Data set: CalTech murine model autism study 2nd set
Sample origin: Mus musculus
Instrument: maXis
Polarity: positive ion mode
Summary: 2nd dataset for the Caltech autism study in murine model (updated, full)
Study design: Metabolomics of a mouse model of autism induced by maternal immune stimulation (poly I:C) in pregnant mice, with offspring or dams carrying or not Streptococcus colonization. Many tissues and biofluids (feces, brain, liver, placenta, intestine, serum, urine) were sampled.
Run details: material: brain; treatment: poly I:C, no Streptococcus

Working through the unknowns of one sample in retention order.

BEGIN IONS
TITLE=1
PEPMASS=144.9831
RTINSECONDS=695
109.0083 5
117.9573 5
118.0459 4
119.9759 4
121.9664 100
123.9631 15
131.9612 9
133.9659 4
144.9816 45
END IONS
Reads as inorganic or metal-containing ion. Confidence 0.80.

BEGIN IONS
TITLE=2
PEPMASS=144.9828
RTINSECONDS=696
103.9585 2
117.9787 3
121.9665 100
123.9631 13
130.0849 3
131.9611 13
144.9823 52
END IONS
Reads as inorganic or metal-containing ion. Confidence 0.80.

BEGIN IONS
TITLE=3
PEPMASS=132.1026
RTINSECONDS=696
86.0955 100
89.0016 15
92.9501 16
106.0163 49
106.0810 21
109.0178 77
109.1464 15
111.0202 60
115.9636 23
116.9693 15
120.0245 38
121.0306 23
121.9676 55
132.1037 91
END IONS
Ion formula C6H14NO2+; adduct and structure open. Some main peaks are unassigned, so the spectrum may be mixed.

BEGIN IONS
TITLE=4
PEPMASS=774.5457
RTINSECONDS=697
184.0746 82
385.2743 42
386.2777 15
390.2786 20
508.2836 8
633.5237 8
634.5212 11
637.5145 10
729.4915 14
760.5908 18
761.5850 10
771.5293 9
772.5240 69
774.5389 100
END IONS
Mass differences fit C2H7N to 729.4915, C2H8NO4P to 633.5237. No formula scored well. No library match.

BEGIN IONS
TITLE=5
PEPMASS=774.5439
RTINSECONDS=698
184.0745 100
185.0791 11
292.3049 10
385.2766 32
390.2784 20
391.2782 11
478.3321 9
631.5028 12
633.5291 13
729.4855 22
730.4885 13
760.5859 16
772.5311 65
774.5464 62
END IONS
Tentative composition C45H77NO7P+. Likely class: Glycerophospholipids. Confidence 0.75.
Assigned peaks: 184.0745 = C5H15NO4P+; 385.2766 = C25H37O3+; 633.5291 = C43H69O3+; 729.4855 = C43H70O7P+ loss of C2H7N; 730.4885 = C42H69NO7P+ loss of C3H8; 774.5464 = C45H77NO7P+ (precursor)

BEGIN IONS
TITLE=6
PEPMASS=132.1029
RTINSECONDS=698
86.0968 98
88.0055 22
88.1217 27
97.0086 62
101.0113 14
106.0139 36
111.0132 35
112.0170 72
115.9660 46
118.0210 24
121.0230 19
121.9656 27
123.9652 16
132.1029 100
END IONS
Ion C6H14NO2+, likely [M+H]+ of C6H13NO2; structure open. Some main peaks are unassigned, so the spectrum may be mixed.

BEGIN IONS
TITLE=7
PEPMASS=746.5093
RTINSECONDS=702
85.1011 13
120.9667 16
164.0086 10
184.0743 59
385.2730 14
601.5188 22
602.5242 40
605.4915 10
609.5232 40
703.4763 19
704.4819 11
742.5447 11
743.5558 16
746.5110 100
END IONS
Tentative composition C41H74NNaO7P+. A better scan would help confirm this. Confidence 0.89.
Assigned peaks: 85.1011 = C6H13+; 164.0086 = C2H8NNaO4P+; 605.4915 = C39H66NaO3+; 609.5232 = C39H70NaO3+; 704.4819 = C39H70NaO7P+•; 746.5110 = C41H74NNaO7P+ (precursor)

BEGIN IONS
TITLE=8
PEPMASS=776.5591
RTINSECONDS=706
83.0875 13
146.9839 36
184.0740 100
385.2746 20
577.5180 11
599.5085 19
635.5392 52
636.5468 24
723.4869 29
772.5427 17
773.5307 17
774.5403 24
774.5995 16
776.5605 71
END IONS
Tentative composition C45H79NO7P+. Likely class: Glycerophospholipids. Confidence 0.75.
Assigned peaks: 146.9839 = C4H4O4P+; 184.0740 = C5H15NO4P+; 577.5180 = C37H69O4+; 599.5085 = C39H67O4+; 776.5605 = C45H79NO7P+ (precursor)

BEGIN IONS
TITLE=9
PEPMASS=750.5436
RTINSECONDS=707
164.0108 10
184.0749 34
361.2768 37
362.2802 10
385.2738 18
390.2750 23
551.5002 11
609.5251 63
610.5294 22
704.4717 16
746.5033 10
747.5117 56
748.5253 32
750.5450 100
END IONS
Ion formula C43H77NO7P+; adduct and structure open.

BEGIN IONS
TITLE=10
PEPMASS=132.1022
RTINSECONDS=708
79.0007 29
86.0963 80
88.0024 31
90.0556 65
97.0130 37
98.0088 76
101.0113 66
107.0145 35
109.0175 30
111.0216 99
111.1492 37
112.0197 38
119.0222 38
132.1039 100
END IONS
Ion C6H14NO2+, likely [M+H]+ of C6H13NO2; structure open. Some main peaks are unassigned, so the spectrum may be mixed.

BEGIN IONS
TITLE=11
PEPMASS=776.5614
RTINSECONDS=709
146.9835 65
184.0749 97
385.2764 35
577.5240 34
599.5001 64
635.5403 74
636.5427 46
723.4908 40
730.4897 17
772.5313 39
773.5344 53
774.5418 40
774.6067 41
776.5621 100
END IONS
Tentative composition C45H79NO7P+.

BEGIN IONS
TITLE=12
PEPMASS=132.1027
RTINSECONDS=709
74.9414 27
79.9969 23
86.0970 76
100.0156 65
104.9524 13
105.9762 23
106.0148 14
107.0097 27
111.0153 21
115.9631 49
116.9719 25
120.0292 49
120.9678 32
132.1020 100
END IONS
Ion C6H14NO2+, likely [M+H]+ of C6H13NO2; structure open. Some main peaks are unassigned, so the spectrum may be mixed.

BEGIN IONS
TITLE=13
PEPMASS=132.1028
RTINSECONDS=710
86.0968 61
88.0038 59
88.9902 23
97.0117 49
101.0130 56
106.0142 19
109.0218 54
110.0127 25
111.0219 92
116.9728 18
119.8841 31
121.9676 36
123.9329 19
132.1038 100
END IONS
Ion formula C6H14NO2+; adduct and structure open. A better scan would help confirm this. Some main peaks are unassigned, so the spectrum may be mixed.

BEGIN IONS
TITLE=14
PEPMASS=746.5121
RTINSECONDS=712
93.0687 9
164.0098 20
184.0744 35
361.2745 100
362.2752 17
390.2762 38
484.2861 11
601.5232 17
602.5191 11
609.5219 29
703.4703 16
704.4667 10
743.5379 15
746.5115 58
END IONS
Tentative composition C43H73NO7P+. Likely class: Glycerophospholipids. A better scan would help confirm this. Confidence 0.75.
Assigned peaks: 184.0744 = C5H15NO4P+; 361.2745 = C23H37O3+; 390.2762 = C20H41NO4P+; 484.2861 = C25H43NO6P+; 601.5232 = C39H69O4+; 602.5191 = C38H68NO4+; 703.4703 = C41H68O7P+ loss of C2H5N; 704.4667 = C40H67NO7P+ loss of C3H6; 746.5115 = C43H73NO7P+ (precursor)

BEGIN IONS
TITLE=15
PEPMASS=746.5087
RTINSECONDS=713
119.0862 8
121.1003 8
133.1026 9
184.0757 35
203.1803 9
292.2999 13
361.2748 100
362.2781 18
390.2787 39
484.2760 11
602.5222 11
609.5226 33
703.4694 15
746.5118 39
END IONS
Tentatively the lipid PE O-38:8 (C43H72NO7P, [M+H]+). A better scan would help confirm this. Confidence 0.63.
Assigned peaks: 119.0862 = C9H11+; 133.1026 = C10H13+; 184.0757 = C12H10NO+; 203.1803 = C15H23+; 292.2999 = C20H38N+; 361.2748 = C23H37O3+; 484.2760 = C29H41O4P+•; 703.4694 = C41H68O7P+ loss of C2H5N; 746.5118 = C43H73NO7P+ (precursor)

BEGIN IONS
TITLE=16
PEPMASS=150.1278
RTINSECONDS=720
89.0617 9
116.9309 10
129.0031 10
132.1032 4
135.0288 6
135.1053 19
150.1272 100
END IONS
Ion formula C10H16N+; adduct and structure open.

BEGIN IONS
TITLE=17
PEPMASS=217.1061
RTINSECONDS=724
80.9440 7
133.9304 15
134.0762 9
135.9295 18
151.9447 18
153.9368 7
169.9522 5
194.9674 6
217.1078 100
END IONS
Reads as inorganic or metal-containing ion. Confidence 0.80.

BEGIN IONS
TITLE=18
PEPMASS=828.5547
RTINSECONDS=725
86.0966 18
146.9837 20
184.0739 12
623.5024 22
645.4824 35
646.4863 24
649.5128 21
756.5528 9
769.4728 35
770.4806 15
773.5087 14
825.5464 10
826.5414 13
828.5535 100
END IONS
Ion C46H80NNaO8P+, likely [M+Na]+ of C46H80NO8P; structure open. Confidence 0.75.
Assigned peaks: 86.0966 = C5H12N+; 146.9837 = C4H4O4P+; 770.4806 = C42H70NNaO8P+ loss of C4H10; 773.5087 = C43H75NaO8P+ loss of C3H5N; 828.5535 = C46H80NNaO8P+ (precursor)

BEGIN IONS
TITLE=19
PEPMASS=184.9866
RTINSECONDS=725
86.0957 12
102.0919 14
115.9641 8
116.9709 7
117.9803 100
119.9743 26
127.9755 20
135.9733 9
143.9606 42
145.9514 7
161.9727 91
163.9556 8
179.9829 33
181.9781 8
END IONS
Reads as inorganic or metal-containing ion. Confidence 0.80.

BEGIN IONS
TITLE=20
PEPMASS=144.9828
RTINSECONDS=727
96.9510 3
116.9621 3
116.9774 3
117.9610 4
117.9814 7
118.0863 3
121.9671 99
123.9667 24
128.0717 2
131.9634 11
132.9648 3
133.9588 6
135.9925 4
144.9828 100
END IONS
Reads as inorganic or metal-containing ion. Confidence 0.80.

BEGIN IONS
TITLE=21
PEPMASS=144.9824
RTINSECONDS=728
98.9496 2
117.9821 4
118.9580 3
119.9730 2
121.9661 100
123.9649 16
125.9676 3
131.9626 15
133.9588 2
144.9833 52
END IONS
Reads as inorganic or metal-containing ion. Confidence 0.80.

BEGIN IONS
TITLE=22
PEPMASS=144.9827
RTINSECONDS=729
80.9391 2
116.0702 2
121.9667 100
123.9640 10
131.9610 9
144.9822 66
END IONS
Reads as inorganic or metal-containing ion. Confidence 0.80.

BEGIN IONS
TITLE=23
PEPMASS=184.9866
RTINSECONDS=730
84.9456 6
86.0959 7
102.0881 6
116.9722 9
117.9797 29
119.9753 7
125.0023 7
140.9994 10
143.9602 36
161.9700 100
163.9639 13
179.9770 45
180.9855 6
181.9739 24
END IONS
Reads as inorganic or metal-containing ion. Confidence 0.80.

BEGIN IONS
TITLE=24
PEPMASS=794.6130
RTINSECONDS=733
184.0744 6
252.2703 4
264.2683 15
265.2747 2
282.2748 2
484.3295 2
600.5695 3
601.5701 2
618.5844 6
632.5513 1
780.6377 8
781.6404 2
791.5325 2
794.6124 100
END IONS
Tentatively the lipid PC O-38:5 (C46H84NO7P, [M+H]+). A better scan would help confirm this. Confidence 0.51.
Assigned peaks: 184.0744 = C5H15NO4P+; 252.2703 = C17H34N+; 264.2683 = C18H34N+; 618.5844 = C40H76NO3+; 794.6124 = C46H85NO7P+ (precursor)

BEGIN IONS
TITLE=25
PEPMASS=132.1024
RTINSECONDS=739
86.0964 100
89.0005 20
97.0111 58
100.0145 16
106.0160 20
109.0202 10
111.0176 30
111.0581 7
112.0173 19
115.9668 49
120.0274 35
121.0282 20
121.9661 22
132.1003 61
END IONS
Mass differences fit CH2O2 to 86.0964. Low-mass fragments fit 86.0964 C5H12N+. No formula scored well. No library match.

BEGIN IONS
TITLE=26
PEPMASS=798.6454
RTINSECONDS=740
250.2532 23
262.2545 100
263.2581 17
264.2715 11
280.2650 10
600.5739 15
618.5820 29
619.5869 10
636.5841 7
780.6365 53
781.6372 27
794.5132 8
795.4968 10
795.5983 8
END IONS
Tentatively the lipid HexCer 40:2;O3 (C46H87NO9, [M+H]+). Confidence 0.58.
Assigned peaks: 250.2532 = C17H32N+; 262.2545 = C18H32N+; 264.2715 = C18H34N+; 280.2650 = C18H34NO+; 600.5739 = C40H74NO2+; 618.5820 = C40H76NO3+; 780.6365 = C46H86NO8+ loss of H2O

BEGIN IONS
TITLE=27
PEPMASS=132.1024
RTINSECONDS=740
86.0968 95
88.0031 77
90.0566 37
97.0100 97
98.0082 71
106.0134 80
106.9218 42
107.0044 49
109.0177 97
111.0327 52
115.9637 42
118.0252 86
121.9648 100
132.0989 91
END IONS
Mass differences fit C3H6 to 90.0566, CH2O2 to 86.0968. Low-mass fragments fit 90.0566 C3H8NO2+, 86.0968 C5H12N+. No formula scored well. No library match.

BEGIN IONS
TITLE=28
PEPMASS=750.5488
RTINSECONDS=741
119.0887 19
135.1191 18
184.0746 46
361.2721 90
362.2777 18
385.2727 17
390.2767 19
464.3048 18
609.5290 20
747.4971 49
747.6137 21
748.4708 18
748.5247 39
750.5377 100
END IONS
Tentative composition C43H77NO7P+. A better scan would help confirm this.

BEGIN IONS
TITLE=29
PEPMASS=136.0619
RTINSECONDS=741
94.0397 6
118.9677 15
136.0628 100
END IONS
Tentative composition C5H6N5+. A better scan would help confirm this.
